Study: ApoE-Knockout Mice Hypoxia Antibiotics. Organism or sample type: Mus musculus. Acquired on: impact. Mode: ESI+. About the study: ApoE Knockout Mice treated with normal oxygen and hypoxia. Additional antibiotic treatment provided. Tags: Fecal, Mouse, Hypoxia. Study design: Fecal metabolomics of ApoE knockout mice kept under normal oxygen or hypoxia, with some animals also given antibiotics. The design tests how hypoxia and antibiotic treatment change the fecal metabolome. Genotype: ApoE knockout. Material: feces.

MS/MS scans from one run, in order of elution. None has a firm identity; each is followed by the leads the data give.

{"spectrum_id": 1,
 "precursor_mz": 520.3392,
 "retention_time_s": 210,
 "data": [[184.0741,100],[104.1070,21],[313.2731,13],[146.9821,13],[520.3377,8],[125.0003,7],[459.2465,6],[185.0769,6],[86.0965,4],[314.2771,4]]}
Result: Tentatively the lipid LPC 18:2 (C26H50NO7P, [M+H]+).
Peak assignments: 520.3377 = C26H51NO7P+ (precursor); 313.2731 = C19H37O3+; 184.0741 = C5H15NO4P+; 125.0003 = C2H6O4P+; 104.1070 = C5H14NO+; 86.0965 = C5H12N+

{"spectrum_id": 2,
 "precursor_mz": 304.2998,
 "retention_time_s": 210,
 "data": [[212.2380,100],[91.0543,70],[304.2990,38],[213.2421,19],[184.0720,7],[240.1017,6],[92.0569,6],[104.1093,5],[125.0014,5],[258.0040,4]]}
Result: Composition C21H38N+; not identified further. Likely class: Benzene and substituted derivatives. This scan alone may not settle the call.
Peak assignments: 304.2990 = C21H38N+ (precursor); 212.2380 = C14H30N+ (loss of C7H8); 91.0543 = C7H7+

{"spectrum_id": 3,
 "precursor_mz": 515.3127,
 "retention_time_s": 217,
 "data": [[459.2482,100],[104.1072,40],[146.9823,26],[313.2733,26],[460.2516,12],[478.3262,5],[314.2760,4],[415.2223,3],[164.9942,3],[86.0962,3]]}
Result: Precursor loses C4H8 to 459.2482. By mass alone: 104.1072 C5H14NO+. Possible markers: 104.1072 (choline). No confident formula. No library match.

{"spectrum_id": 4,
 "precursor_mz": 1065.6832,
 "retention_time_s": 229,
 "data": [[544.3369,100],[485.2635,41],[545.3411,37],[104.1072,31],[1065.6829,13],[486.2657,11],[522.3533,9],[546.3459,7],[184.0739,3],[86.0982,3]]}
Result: Composition C52H104N2NaO14P2+; not identified further. Some main peaks are unassigned, so the spectrum may be mixed.

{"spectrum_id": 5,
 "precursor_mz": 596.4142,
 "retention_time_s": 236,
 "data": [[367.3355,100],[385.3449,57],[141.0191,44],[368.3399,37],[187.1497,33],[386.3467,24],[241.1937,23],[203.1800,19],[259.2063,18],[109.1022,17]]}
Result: C33H58NO8+; most likely C33H54O8 as [M+NH4]+. No structure assigned. Likely class: Steroids and steroid derivatives.
Peak assignments: 385.3449 = C27H45O+; 367.3355 = C27H43+; 259.2063 = C18H27O+; 241.1937 = C18H25+; 203.1800 = C15H23+; 141.0191 = C6H5O4+; 109.1022 = C8H13+

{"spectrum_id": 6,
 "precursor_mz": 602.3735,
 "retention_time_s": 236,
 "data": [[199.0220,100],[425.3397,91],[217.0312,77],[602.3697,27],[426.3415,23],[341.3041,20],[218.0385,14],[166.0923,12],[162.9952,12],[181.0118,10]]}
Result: Best ion formula, uncertain: C33H54NaO8+. What was isolated is the M+1 isotope of that ion.

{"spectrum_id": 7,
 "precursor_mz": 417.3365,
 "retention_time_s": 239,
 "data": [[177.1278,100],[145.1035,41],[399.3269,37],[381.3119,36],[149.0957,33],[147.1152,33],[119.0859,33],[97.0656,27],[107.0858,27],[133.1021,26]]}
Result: [M+H]+ of C27H44O3; best candidate, uncertain: 7alpha,26-dihydroxycholest-4-en-3-one, CC(CO)CCCC(C)C1CCC2C3C(O)CC4=CC(=O)CCC4(C)C3CCC12C. Likely class: Steroids and steroid derivatives.
Peak assignments: 399.3269 = C27H43O2+ (loss of H2O); 177.1278 = C12H17O+; 149.0957 = C10H13O+; 133.1021 = C10H13+; 119.0859 = C9H11+; 107.0858 = C8H11+; 97.0656 = C6H9O+
Structure candidates for C27H44O3 [M+H]+, most likely first: 7alpha,26-dihydroxycholest-4-en-3-one, CC(CO)CCCC(C)C1CCC2C3C(O)CC4=CC(=O)CCC4(C)C3CCC12C 65%; something else 35%

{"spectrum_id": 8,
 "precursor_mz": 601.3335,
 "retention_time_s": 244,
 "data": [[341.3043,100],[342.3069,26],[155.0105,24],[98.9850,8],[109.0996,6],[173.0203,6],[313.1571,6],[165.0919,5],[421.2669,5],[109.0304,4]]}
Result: Likely the lipid LPI 18:0 (C27H53O12P, [M+H]+).
Peak assignments: 341.3043 = C21H41O3+; 173.0203 = C3H10O6P+; 165.0919 = C10H13O2+; 155.0105 = C3H8O5P+; 98.9850 = H4O4P+
